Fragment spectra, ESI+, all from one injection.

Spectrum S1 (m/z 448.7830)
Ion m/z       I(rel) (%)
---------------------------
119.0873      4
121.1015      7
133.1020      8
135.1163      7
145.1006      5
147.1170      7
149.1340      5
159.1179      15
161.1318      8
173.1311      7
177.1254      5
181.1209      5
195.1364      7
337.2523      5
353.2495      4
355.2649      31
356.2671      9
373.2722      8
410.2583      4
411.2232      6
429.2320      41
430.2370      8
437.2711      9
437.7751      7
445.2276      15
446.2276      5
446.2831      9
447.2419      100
Low-mass fragments fit 147.1170 C11H15+, 133.1020 C10H13+, 121.1015 C9H13+. No formula scored well. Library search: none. Observed at 332 s.

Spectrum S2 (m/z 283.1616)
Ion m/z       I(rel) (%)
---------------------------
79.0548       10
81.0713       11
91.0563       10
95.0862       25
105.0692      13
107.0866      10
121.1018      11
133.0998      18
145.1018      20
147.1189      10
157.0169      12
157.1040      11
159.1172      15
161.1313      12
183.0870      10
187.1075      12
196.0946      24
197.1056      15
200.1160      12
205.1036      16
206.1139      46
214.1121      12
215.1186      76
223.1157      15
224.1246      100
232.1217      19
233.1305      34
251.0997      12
Low-mass fragments fit 95.0862 C7H11+, 79.0548 C6H7+. No formula scored well. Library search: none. Observed at 334 s.

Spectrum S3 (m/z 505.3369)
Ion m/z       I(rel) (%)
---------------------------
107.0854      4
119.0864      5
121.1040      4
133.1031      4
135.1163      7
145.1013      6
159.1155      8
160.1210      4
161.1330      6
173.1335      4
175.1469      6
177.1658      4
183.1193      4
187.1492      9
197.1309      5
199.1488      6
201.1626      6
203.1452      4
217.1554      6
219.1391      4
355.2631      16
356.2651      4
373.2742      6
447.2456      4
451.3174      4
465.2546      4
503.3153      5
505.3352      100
Low-mass fragments fit 161.1330 C12H17+, 145.1013 C11H13+, 107.0854 C8H11+. No formula scored well. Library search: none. Observed at 335 s.

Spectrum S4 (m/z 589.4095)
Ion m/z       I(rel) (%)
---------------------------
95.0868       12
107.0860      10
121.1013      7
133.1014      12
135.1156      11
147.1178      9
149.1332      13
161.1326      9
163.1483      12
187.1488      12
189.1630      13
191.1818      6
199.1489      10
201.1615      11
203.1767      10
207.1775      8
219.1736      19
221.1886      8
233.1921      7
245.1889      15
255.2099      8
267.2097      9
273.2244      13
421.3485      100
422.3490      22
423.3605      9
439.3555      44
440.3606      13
Fragments: 421.3485 C30H45O+, 149.1332 C11H17+. Likely formula C35H56O7 ([M+H]+, ion C35H57O7+). Observed at 358 s.

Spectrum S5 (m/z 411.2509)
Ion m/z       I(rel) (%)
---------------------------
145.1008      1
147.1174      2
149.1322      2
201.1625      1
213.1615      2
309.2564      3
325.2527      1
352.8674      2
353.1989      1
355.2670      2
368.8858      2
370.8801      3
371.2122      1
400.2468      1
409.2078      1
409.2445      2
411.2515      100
Composition C24H36NaO4+; not identified further. This scan alone may not settle the call. Observed at 376 s.

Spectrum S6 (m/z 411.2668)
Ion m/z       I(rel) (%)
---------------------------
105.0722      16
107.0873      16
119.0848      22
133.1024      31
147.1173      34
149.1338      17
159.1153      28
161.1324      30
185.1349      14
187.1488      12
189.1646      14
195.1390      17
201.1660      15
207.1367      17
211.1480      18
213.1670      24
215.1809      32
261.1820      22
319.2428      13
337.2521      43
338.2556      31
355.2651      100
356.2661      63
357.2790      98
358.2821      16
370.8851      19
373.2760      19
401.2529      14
Low-mass fragments fit 161.1324 C12H17+, 147.1173 C11H15+. No formula scored well. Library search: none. Observed at 392 s.

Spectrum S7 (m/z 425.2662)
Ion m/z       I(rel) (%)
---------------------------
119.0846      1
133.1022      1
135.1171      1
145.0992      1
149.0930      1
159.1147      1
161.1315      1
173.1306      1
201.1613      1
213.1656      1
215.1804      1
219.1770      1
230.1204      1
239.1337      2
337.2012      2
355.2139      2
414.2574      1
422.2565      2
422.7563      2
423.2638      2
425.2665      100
Tentative composition C25H38NaO4+. This scan alone may not settle the call. Observed at 432 s.

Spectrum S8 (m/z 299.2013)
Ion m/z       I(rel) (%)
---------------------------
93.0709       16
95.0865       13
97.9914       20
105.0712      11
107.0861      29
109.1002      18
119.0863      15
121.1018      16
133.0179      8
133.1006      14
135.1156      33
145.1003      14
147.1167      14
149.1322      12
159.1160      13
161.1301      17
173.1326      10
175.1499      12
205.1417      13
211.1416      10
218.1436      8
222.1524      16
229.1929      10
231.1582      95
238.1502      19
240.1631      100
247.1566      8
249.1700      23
Low-mass fragments fit 173.1326 C13H17+, 149.1322 C11H17+, 147.1167 C11H15+, 121.1018 C9H13+, 119.0863 C9H11+, 107.0861 C8H11+. No formula scored well. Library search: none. Observed at 462 s.

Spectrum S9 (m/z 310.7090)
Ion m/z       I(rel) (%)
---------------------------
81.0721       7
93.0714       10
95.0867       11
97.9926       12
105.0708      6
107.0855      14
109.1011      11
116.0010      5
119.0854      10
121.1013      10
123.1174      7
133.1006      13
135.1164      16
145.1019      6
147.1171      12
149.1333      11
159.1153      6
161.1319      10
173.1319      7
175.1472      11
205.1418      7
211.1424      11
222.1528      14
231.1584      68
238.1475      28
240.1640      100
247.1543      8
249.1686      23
Low-mass fragments fit 109.1011 C8H13+, 107.0855 C8H11+. No formula scored well. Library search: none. Observed at 462 s.

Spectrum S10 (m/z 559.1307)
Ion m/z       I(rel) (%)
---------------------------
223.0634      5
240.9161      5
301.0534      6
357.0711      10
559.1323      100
Likely siloxane background ion. This scan alone may not settle the call. Observed at 529 s.

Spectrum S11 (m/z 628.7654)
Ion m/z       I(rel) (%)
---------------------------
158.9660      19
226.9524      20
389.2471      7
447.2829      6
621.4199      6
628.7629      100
Likely inorganic or metal-containing ion. This scan alone may not settle the call. Observed at 664 s.

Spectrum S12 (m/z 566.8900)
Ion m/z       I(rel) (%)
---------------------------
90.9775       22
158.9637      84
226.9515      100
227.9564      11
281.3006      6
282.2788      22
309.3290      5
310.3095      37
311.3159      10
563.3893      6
Likely salt cluster ion: C8O8F12Na5+. Observed at 669 s.

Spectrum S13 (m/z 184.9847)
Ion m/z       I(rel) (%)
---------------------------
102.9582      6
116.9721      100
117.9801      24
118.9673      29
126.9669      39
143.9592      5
Likely inorganic or metal-containing ion. Observed at 689 s.

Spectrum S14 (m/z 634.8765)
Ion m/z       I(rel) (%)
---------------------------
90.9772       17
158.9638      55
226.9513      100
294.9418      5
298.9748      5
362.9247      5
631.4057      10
Likely inorganic or metal-containing ion. Observed at 690 s.

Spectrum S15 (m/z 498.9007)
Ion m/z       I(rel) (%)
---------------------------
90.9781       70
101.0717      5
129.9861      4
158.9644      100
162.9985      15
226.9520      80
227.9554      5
Likely salt cluster ion: C7H3O10F6Na6+. Observed at 701 s.

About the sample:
Organism: Mus musculus
Acquired on: maXis
Preparation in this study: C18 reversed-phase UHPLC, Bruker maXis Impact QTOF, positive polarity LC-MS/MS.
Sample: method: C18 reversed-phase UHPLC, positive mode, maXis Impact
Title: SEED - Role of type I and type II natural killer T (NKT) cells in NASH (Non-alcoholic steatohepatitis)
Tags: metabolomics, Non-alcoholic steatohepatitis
